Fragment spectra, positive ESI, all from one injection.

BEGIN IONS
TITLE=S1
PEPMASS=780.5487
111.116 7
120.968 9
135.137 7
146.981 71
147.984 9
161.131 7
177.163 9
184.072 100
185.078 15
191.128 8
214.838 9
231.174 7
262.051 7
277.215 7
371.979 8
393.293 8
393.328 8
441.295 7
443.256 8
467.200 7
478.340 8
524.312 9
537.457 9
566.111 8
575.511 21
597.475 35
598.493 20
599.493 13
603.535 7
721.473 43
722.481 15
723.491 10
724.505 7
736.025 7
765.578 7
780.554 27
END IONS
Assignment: Probably PC 36:5, C44H78NO8P, as [M+H]+. RT 9.0 min.

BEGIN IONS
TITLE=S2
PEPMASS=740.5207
89.058 15
107.083 12
120.969 14 C2H2O4P+
135.114 13
146.983 16 C4H4O4P+
155.176 13
164.007 38
184.075 33
217.131 12
221.198 14
235.192 13
260.165 11 C16H22NO2+
263.237 24 C18H31O+
285.812 15
291.215 12 C15H31O5+
311.294 25 C20H39O2+
313.284 12
315.109 11
337.271 11
343.765 12
356.207 13
413.267 12 C19H42O7P+
434.232 13 C20H37NO7P+
498.344 15
516.570 15
523.092 15
558.489 14 C36H64NO3+ (loss of C5H11O5P)
599.495 16
600.510 15 C35H71NO4P+ (loss of C6H4O4)
603.535 100 C39H71O4+ (loss of C2H4NO4P)
603.612 14
679.435 11
686.427 12
736.445 14
738.510 17
740.522 19 C41H75NO8P+ (precursor)
END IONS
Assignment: Ion formula probably C41H75NO8P+. This scan alone may not settle the call. RT 9.4 min.

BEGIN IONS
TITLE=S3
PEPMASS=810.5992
76.072 5
115.960 5
123.114 6
125.002 4
146.982 8
184.073 100 C5H15NO4P+
184.147 5
185.076 6
203.131 5
207.993 14
261.170 6 C13H25O5+
264.269 6 C18H34N+
287.270 4
416.165 4
425.405 5
453.272 6
461.221 5
477.217 5
492.409 5
510.386 6
524.325 4
543.297 4
547.322 5
561.490 6 C36H65O4+
564.376 5
604.546 8
614.622 5 C42H80NO+ (loss of C4H5O7P)
616.608 5
627.540 5 C41H71O4+ (loss of C5H14NO4P)
645.365 5
697.450 4
707.449 5
742.537 5 C41H77NO8P+ (loss of C5H8)
779.523 5
809.074 5
810.594 13 C46H85NO8P+ (precursor)
END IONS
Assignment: Probably PC 38:4, C46H84NO8P, as [M+H]+. RT 9.5 min.

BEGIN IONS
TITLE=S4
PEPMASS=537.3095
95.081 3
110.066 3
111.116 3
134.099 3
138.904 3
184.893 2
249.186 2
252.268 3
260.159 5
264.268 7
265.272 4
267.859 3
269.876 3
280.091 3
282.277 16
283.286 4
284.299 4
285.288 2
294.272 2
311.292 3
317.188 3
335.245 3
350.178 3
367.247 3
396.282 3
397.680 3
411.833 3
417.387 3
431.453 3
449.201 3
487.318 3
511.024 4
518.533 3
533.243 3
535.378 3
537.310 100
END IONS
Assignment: Ion formula probably C31H47NaO4P+. This ion alone may not settle the call. RT 9.5 min.

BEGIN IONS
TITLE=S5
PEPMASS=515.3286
121.075 5
124.031 5
135.072 6
149.071 6
175.110 6
179.027 7
197.034 6
215.041 10
221.156 5
222.898 6
233.115 7
234.263 6
236.062 7
253.134 5
256.267 7
260.168 7
279.077 5 C14H16O4P+
291.078 27 C15H16O4P+
292.081 12
307.115 6
317.202 4
329.130 11 C19H22O3P+ (loss of C12H26O)
347.138 82 C19H24O4P+ (loss of C12H24)
348.141 13
349.135 5
387.206 5 C23H32O3P+ (loss of C8H16O)
403.201 100 C23H32O4P+ (loss of C8H16)
404.208 26
459.267 21 C27H40O4P+ (loss of C4H8)
460.268 10
469.410 5
495.430 7
512.359 6
512.494 6
513.223 5
513.286 5
END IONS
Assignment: Ion C31H48O4P+, likely [M+H]+ of C31H47O4P; structure open. RT 9.5 min.
Chance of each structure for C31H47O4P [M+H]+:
CC(=O)CP(=O)(Oc1ccc(C(C)(C)C)cc1C(C)(C)C)Oc1ccc(C(C)(C)C)cc1C(C)(C)C (in silico): 0.06
CC(C)(C)c1cc2c(c(C(C)(C)C)c1)OP(=O)(O)Oc1c(cc(C(C)(C)C)cc1C(C)(C)C)CCC2: 0.06
none of these: 0.88

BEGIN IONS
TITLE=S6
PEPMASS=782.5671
81.066 10
86.092 10
87.043 9 C4H7O2+
141.160 10
146.981 28 C2H5NaO4P+
147.983 10
183.137 9
184.073 100
185.077 9
199.161 9
203.120 11
219.154 10
237.221 9 C16H29O+
267.169 8
300.939 10
311.300 13
539.283 10
542.283 9 C25H46NNaO8P+
553.366 9 C29H55NaO6P+
570.546 9 C35H72NO4+
577.520 13
599.499 33
599.600 9
600.574 10
612.332 9
645.506 9
659.459 12 C34H69NaO8P+ (loss of C8H13N)
683.583 9
723.384 10
723.496 17 C39H73NaO8P+ (loss of C3H9N)
724.499 18
725.513 9 C39H75NaO8P+ (loss of C3H7N)
730.480 9
779.516 9
779.728 9
782.570 32 C42H82NNaO8P+ (precursor)
END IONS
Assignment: Ion formula probably C42H82NNaO8P+. RT 9.7 min.

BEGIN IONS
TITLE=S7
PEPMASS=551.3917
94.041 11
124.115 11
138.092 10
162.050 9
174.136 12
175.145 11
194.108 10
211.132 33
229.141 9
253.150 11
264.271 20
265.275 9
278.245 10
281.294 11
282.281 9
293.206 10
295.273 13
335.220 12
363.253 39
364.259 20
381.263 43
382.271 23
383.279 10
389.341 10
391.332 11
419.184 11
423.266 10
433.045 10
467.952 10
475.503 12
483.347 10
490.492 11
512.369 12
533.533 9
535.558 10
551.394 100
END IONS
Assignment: Neutral losses: C6H10O5 to 389.341. By mass alone: 138.092 C8H12NO+. No confident formula. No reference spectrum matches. RT 9.7 min.

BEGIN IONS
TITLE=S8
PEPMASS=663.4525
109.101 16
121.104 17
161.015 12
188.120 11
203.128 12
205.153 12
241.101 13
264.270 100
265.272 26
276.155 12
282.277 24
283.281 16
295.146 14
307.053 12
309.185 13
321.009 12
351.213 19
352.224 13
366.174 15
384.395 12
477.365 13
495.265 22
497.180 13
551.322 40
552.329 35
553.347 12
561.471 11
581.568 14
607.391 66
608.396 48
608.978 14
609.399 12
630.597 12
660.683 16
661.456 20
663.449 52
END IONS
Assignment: Composition C42H64O4P+; not identified further. This scan alone may not settle the call. RT 9.8 min.

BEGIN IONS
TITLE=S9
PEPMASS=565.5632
95.081 9
107.083 9
135.116 12 C10H15+
142.025 14
214.071 9
216.065 9
223.153 8
225.138 8
239.150 7
257.268 8
263.226 9
271.207 9
281.296 13 C18H37N2+
282.278 100 C18H36NO+
283.284 14
299.308 16 C18H39N2O+
309.327 19 C20H41N2+
310.310 46 C20H40NO+
310.362 7
311.311 17
327.334 16
328.344 12
332.122 9
377.276 9
394.428 8
415.233 9
420.250 10
425.400 14
426.406 8
446.399 9
490.390 8
521.379 9
562.318 13
562.445 9
563.359 10
563.526 7
END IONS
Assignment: [M+H]+ of C36H72N2O2; a weak lead is N-[2-(hexadecanoylamino)ethyl]octadecanamide, CCCCCCCCCCCCCCCCCC(=O)NCCNC(=O)CCCCCCCCCCCCCCC or something close to it. This scan alone may not settle the call. RT 10.0 min.
Chance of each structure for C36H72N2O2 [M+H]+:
N-[2-(hexadecanoylamino)ethyl]octadecanamide, CCCCCCCCCCCCCCCCCC(=O)NCCNC(=O)CCCCCCCCCCCCCCC: 0.68
none of these: 0.32

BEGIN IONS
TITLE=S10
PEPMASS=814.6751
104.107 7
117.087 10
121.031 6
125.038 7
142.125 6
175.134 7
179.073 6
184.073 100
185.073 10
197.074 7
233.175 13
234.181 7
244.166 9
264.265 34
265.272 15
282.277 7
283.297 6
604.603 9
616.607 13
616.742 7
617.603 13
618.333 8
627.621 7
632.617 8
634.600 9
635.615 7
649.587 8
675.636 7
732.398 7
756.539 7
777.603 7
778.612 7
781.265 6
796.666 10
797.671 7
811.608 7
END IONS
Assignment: Neutral losses: H2O to 796.666. By mass alone: 104.107 C5H14NO+. No confident formula. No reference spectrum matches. RT 10.0 min.

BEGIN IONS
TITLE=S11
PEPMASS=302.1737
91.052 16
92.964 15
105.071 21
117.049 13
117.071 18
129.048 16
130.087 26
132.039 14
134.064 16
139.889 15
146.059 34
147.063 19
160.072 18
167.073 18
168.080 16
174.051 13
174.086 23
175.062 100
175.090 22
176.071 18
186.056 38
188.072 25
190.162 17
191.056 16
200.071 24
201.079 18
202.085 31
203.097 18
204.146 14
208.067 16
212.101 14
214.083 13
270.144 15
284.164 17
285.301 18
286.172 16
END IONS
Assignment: Ion formula probably C18H24NO3+. This scan alone may not settle the call. RT 10.1 min.

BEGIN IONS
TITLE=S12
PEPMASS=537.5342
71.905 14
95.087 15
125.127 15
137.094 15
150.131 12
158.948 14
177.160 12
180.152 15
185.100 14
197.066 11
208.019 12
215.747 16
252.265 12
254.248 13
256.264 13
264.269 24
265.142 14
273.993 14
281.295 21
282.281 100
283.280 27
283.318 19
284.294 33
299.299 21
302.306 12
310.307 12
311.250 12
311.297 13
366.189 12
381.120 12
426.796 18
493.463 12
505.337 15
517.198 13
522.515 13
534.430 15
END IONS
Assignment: Ion formula probably C34H69N2O2+. This scan alone may not settle the call. Much of the strong signal is not assigned to this ion. RT 10.1 min.

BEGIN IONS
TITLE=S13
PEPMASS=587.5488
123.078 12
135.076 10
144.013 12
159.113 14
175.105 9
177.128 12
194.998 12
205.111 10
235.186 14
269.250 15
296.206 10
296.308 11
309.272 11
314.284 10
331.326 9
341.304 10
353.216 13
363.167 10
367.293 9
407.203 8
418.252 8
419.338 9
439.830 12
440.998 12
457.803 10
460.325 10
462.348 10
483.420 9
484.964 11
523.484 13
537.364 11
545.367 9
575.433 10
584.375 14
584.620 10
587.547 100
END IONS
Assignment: Ion formula probably C36H72N2NaO2+. This ion alone may not settle the call. RT 10.2 min.

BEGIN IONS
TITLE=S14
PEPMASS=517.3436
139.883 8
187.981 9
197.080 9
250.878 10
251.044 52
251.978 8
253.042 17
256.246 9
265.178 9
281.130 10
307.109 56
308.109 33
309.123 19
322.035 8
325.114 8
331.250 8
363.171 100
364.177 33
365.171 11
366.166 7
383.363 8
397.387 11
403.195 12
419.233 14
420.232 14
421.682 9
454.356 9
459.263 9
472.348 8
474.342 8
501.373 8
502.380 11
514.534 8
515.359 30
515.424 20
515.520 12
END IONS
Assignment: Composition C31H50O4P+; not identified further. This scan alone may not settle the call. RT 10.3 min.

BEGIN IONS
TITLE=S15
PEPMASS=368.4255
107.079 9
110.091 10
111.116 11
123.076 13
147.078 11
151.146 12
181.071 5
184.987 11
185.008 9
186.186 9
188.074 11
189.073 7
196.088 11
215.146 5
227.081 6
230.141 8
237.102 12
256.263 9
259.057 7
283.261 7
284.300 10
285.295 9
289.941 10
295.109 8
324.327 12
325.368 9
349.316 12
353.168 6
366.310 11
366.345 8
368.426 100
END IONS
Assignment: Ion formula probably C25H54N+. Much of the strong signal is not assigned to this ion. RT 10.4 min.

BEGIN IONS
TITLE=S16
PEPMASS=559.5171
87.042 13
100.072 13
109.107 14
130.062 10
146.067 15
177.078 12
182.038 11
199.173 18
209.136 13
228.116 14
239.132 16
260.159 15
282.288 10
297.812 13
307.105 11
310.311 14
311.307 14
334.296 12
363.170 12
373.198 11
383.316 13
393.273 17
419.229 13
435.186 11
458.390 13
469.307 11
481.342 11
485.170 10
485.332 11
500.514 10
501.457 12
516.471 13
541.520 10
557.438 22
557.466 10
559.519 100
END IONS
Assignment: Ion formula probably C34H68N2NaO2+. This ion alone may not settle the call. RT 10.4 min.

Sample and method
Species named by the depositors: Homo sapiens
MS platform: maXis
Study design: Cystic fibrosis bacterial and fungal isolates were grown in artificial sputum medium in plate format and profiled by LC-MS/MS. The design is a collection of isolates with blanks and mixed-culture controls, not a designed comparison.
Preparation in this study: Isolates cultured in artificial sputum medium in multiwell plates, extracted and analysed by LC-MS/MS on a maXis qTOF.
Sample: medium: artificial sputum medium; material: culture
Dataset: CF Strains ASM Media
